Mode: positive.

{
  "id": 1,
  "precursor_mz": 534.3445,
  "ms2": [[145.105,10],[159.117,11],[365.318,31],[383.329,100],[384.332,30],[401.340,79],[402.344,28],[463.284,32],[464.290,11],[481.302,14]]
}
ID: The ion is C27H52NO7S+. RT 5.4 min.

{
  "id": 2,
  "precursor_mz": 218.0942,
  "ms2": [[107.053,13],[120.075,10],[133.053,22],[143.075,22],[144.082,100,"C10H10N+"],[145.085,19],[146.066,17],[148.077,46,"C9H10NO+"],[203.070,10],[218.094,28,"C11H12N3O2+ (precursor)"]]
}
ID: Tentative composition C11H12N3O2+. RT 2.3 min.

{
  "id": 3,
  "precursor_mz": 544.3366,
  "ms2": [[104.109,36,"C5H14NO+"],[142.940,8],[146.984,32],[184.074,9],[339.289,17],[441.247,5],[485.260,100,"C23H43NaO7P+"],[486.268,24],[487.266,5],[544.332,10]]
}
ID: C26H52NNaO7P+; most likely C26H52NO7P as [M+Na]+. No structure assigned. RT 6.1 min.

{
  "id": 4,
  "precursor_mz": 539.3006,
  "ms2": [[148.006,31],[439.319,14],[440.322,9],[441.334,100,"C27H46NaO3+"],[442.335,30],[457.319,11],[459.345,61,"C27H48NaO4+"],[460.339,19],[484.251,11],[502.256,14]]
}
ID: C27H48NaO7S+; most likely C27H48O7S as [M+Na]+. No structure assigned. RT 5.3 min.

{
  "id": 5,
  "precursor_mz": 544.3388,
  "ms2": [[104.110,47],[142.939,17],[146.983,33,"C4H4O4P+"],[184.076,25,"C12H10NO+"],[339.287,21,"C21H39O3+"],[441.232,17],[485.228,47],[485.264,100,"C25H42O7P+"],[486.263,24,"C24H41NO7P+"],[487.266,13]]
}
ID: A weak lead: LPC 20:4, C28H50NO7P, [M+H]+. RT 6.1 min.

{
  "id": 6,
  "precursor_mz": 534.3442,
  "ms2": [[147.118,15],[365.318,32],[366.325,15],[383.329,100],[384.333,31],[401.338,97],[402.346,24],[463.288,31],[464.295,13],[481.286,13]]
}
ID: The ion is C27H52NO7S+. A better scan would help confirm this. RT 5.5 min.

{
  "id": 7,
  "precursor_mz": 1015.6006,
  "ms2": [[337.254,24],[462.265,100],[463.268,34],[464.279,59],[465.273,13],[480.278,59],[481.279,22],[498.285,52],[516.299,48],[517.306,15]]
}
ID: Tentative composition C54H88NaO16+. This ion alone may not settle the call. RT 4.7 min.

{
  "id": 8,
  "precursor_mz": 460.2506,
  "ms2": [[126.024,100],[157.102,93,"C12H13+"],[183.119,43],[199.147,48,"C15H19+"],[208.066,78,"C7H14NO4S+"],[209.133,56,"C16H17+"],[211.149,49,"C16H19+"],[227.144,77,"C16H19O+"],[317.225,49,"C24H29+"],[335.235,93,"C24H31O+"]]
}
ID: Tentative composition C26H38NO4S+. Possibly formed in the source. RT 3.7 min.

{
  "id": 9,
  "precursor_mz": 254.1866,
  "ms2": [[108.081,6,"C7H10N+"],[109.080,7],[109.103,10],[114.070,18],[151.124,49,"C9H15N2+"],[194.168,31],[196.138,8],[221.995,6],[222.163,100,"C12H20N3O+"],[223.160,18]]
}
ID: C13H24N3O2+; most likely C13H23N3O2 as [M+H]+. No structure assigned. RT 4.1 min.

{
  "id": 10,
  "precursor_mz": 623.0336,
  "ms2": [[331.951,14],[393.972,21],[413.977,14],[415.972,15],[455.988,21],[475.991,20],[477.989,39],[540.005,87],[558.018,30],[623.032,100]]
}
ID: Formula candidates: C22H23O17S2+ (score 0.09, explains 100%). RT 3.9 min.

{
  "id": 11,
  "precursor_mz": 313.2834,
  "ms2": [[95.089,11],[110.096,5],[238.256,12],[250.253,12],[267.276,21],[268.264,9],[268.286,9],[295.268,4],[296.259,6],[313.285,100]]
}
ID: Tentative composition C18H37N2O2+. RT 5.6 min.

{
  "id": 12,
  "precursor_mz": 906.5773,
  "ms2": [[319.242,15,"C24H31+"],[337.251,25,"C24H33O+"],[338.252,12],[355.252,24],[462.180,12],[462.268,100],[463.265,31],[464.270,17],[480.277,23],[530.364,13,"C32H52NO3S+"]]
}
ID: [M+H]+ of C50H83NO11S; best candidate, uncertain: CC(CCC(=O)OC1CCC2(C)C(C1)CC(O)C1C2CC(O)C2(C)C(C(C)CCC(=O)NCCS(=O)(=O)O)CCC12)C1CCC2C3C(O)CC4CC(O)CCC4(C)C3CC(O)C12C. Likely class: Steroids and steroid derivatives. A better scan would help confirm this. RT 6.3 min.
Candidates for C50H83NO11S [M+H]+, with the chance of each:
- CC(CCC(=O)OC1CCC2(C)C(C1)CC(O)C1C2CC(O)C2(C)C(C(C)CCC(=O)NCCS(=O)(=O)O)CCC12)C1CCC2C3C(O)CC4CC(O)CCC4(C)C3CC(O)C12C 62%
- CC(CCC(=O)NCCS(=O)(=O)OC1CCC2(C)C(C1)CC(O)C1C2CC(O)C2(C)C(C(C)CCC(=O)O)CCC12)C1CCC2C3C(O)CC4CC(O)CCC4(C)C3CC(O)C12C 10%
- something else 28%

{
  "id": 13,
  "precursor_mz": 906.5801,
  "ms2": [[337.250,36,"C24H33O+"],[338.252,8],[355.265,21],[373.274,7],[462.266,100],[463.271,29],[464.273,7],[480.281,28],[481.279,11],[498.284,13]]
}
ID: [M+H]+ of C50H83NO11S; best candidate, uncertain: CC(CCC(=O)OC1CCC2(C)C(C1)CC(O)C1C2CC(O)C2(C)C(C(C)CCC(=O)NCCS(=O)(=O)O)CCC12)C1CCC2C3C(O)CC4CC(O)CCC4(C)C3CC(O)C12C. Likely class: Steroids and steroid derivatives. RT 6.3 min.
Candidates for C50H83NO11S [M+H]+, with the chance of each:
- CC(CCC(=O)OC1CCC2(C)C(C1)CC(O)C1C2CC(O)C2(C)C(C(C)CCC(=O)NCCS(=O)(=O)O)CCC12)C1CCC2C3C(O)CC4CC(O)CCC4(C)C3CC(O)C12C 66%
- CC(CCC(=O)NCCS(=O)(=O)OC1CCC2(C)C(C1)CC(O)C1C2CC(O)C2(C)C(C(C)CCC(=O)O)CCC12)C1CCC2C3C(O)CC4CC(O)CCC4(C)C3CC(O)C12C 12%
- something else 22%

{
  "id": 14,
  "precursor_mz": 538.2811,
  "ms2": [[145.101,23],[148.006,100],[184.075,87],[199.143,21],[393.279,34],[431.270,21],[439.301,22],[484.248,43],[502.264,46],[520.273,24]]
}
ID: Mass differences fit H2O to 520.273, 2 H2O to 502.264. RT 5.1 min.

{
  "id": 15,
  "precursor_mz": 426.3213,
  "ms2": [[199.154,7],[211.149,8,"C16H19+"],[213.165,8,"C16H21+"],[227.172,7],[245.156,10],[247.167,7],[261.185,8],[337.254,11,"C24H33O+"],[355.261,100,"C24H35O2+"],[356.260,23,"C23H34NO2+"]]
}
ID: The ion is C24H44NO5+. Likely class: Steroids and steroid derivatives. A better scan would help confirm this. RT 5.0 min.

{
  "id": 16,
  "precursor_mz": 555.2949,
  "ms2": [[126.024,36],[145.101,28],[159.118,27,"C12H15+"],[213.167,23],[250.113,27],[253.192,26],[255.213,21],[379.300,61],[475.339,33,"C27H48NaO5+"],[504.313,100]]
}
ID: C27H48NaO8S+; most likely C27H48O8S as [M+Na]+. No structure assigned. A better scan would help confirm this. RT 4.9 min.

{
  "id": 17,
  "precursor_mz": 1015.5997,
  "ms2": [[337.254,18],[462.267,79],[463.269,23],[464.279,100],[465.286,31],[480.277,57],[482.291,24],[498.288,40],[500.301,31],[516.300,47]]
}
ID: Tentative composition C54H88NaO16+. This ion alone may not settle the call. RT 4.7 min.

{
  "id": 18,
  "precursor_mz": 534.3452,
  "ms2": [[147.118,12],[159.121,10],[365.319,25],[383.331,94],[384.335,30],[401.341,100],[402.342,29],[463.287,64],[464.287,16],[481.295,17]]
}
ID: C27H52NO7S+; most likely C27H48O7S as [M+NH4]+. No structure assigned. RT 5.4 min.

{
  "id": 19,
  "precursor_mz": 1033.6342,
  "ms2": [[383.322,38],[401.345,25],[462.265,41],[463.258,28],[463.281,30,"C30H39O4+"],[480.271,19],[481.293,100],[482.307,28],[498.296,22],[516.295,24]]
}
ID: Tentative composition C54H97O14S2+. A better scan would help confirm this. RT 5.5 min.

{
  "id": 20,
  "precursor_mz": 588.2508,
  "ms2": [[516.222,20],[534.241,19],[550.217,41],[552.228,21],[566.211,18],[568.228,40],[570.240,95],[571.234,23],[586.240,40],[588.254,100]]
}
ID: Mass differences fit H2O to 570.240. Formula candidates: C22H43N3O13P+ (score 0.29, explains 80%); C36H34N3O5+ (score 0.08, explains 70%). RT 3.5 min.

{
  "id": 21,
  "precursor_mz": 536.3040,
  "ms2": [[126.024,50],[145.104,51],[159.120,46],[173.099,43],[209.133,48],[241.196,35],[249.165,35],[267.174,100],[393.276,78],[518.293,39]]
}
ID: Mass differences fit H2O to 518.293. Formula candidates: C29H46NO6S+ (score 0.50, explains 94%). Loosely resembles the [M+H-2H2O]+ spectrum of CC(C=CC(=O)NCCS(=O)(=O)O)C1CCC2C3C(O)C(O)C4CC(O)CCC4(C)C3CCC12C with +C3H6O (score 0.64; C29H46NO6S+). RT 5.0 min.

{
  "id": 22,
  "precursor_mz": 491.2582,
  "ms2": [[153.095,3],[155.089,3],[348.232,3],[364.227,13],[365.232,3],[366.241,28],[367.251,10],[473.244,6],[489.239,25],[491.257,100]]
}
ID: Formula candidates: C26H39N2O5S+ (score 0.09, explains 96%). RT 3.0 min.

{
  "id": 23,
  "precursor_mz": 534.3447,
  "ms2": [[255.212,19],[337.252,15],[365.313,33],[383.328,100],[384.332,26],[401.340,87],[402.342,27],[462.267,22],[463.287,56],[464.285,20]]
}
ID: The ion is C27H52NO7S+. RT 5.3 min.

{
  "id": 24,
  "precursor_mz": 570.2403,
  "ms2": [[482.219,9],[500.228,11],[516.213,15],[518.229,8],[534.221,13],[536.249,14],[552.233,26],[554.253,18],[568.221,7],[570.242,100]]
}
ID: Mass differences fit H2O to 552.233, 2 H2O to 534.221, 3 H2O to 516.213. Formula candidates: C34H37NO5P+ (score 0.25, explains 88%). RT 3.4 min.

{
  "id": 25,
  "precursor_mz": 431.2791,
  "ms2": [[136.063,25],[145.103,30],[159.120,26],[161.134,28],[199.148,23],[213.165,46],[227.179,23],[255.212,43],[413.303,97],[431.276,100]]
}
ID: Tentative composition C24H40NaO5+. A better scan would help confirm this. RT 5.0 min.

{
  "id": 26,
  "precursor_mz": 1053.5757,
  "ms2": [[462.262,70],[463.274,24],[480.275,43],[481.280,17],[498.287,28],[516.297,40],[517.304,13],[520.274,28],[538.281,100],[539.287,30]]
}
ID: The ion is C52H90N2NaO14S2+. Likely class: Steroids and steroid derivatives. RT 4.0 min.

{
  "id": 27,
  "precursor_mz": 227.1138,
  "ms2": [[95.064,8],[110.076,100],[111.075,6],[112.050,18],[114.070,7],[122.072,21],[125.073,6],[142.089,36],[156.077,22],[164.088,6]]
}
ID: The ion is C9H15N4O3+. Much of the strong signal is not assigned to this ion. RT 0.4 min.

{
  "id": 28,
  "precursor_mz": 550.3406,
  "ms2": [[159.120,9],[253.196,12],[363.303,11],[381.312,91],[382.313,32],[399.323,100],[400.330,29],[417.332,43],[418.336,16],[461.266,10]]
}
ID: The ion is C27H52NO8S+. RT 4.8 min.

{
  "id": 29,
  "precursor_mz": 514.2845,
  "ms2": [[126.025,100],[173.137,23,"C10H21S+"],[197.131,55,"C15H17+"],[208.064,93,"C7H14NO4S+"],[223.145,32],[241.155,21],[335.238,69],[353.248,50],[460.245,33],[478.266,31,"C26H40NO5S+"]]
}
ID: C26H44NO7S+; most likely C26H43NO7S as [M+H]+. No structure assigned. Likely class: Steroids and steroid derivatives. A better scan would help confirm this. RT 2.9 min.
Candidates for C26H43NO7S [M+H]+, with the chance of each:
- 7-oxo-taurodeoxycholate, CC(CCC(=O)NCCS(=O)(=O)O)C1CCC2C3C(=O)CC4CC(O)CCC4(C)C3CC(O)C12C 8%
- CC(CCC(=O)NCCS(=O)(=O)O)C1CCC2C3C(=O)C(O)C4CC(O)CCC4(C)C3CCC12C (in silico) 4%
- something else 88%

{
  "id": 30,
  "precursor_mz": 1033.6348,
  "ms2": [[383.329,36,"C27H43O+"],[384.333,11],[401.339,33,"C27H45O2+"],[462.267,19],[463.283,40,"C30H39O4+"],[464.288,13],[481.296,100],[482.299,36],[483.298,12],[516.303,10]]
}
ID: C54H97O14S2+; most likely C27H48O7S as [2M+H]+. No structure assigned. Likely class: Steroids and steroid derivatives. This ion alone may not settle the call. RT 5.4 min.

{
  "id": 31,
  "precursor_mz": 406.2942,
  "ms2": [[157.100,34,"C12H13+"],[209.133,41,"C16H17+"],[211.150,34,"C16H19+"],[213.165,37,"C16H21+"],[227.145,62],[235.150,34],[253.158,42],[317.224,36,"C24H29+"],[335.236,100,"C24H31O+"],[353.246,61,"C24H33O2+"]]
}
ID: [M+H]+ of C24H39NO4; best candidate, uncertain: CC(CCC(N)=O)C1CCC2C3C(O)CC4CC(O)CCC4(C)C3CC(=O)C12C. Likely class: Steroids and steroid derivatives. RT 4.5 min.
Candidates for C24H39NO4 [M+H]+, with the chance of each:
- CC(CCC(N)=O)C1CCC2C3C(O)CC4CC(O)CCC4(C)C3CC(=O)C12C 50%
- something else 50%

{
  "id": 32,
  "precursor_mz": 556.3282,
  "ms2": [[267.208,12],[377.282,14,"C27H37O+"],[439.316,13],[457.330,43,"C29H45O4+"],[458.336,12,"C25H48NO4S+"],[475.338,100,"C29H47O5+"],[476.343,35],[502.301,21,"C29H44NO4S+"],[503.302,7],[504.311,10]]
}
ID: Tentatively CC(CCC(O)C(C)C(=O)NCCS(=O)(=O)O)C1CCC2C3C(O)CC4CC(O)CCC4(C)C3CC(O)C12C or a related isomer (C29H51NO8S, [M+H-H2O]+). Likely class: Steroids and steroid derivatives. A better scan would help confirm this. RT 4.8 min.

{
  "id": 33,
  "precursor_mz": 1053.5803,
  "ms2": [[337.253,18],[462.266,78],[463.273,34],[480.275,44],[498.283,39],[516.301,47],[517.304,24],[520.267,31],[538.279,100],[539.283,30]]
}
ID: The ion is C52H90N2NaO14S2+. Likely class: Steroids and steroid derivatives. RT 4.0 min.
Candidates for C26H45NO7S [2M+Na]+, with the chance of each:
- Taurocholic acid, CC(CCC(=O)NCCS(=O)(=O)O)C1CCC2C3C(O)CC4CC(O)CCC4(C)C3CC(O)C12C 30%
- taurohyocholic acid, CC(CCC(=O)NCCS(=O)(=O)O)C1CCC2C3C(O)C(O)C4CC(O)CCC4(C)C3CCC12C 5%
- something else 65%

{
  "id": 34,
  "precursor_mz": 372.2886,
  "ms2": [[159.120,44],[185.135,42,"C14H17+"],[199.150,82,"C15H19+"],[209.134,70],[211.150,44,"C16H19+"],[213.165,68,"C16H21+"],[227.143,84,"C16H19O+"],[319.241,70,"C24H31+"],[337.252,100,"C24H33O+"],[354.276,67]]
}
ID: Tentative composition C24H38NO2+. Likely class: Steroids and steroid derivatives. RT 4.6 min.

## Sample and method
Source given for the study: animalia
Acquired on: maXis
Preparation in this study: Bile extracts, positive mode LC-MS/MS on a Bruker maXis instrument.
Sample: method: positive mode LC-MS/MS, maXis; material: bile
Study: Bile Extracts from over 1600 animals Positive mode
Tags: Bile Acids, Animals, Bile Salts
